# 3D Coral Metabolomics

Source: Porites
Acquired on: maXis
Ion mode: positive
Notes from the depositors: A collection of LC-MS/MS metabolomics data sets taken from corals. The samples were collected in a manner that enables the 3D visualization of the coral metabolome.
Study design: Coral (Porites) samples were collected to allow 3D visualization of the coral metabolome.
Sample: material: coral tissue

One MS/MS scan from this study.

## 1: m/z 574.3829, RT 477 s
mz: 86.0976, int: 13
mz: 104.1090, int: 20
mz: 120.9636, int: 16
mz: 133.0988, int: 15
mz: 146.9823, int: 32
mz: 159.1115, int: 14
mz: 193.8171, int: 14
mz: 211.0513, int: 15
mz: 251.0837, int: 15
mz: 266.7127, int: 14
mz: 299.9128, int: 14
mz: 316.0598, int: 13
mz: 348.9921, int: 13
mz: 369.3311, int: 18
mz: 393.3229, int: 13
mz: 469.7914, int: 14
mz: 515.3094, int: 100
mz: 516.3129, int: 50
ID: Tentatively the lipid LPC 20:0 (C28H58NO7P, [M+Na]+).
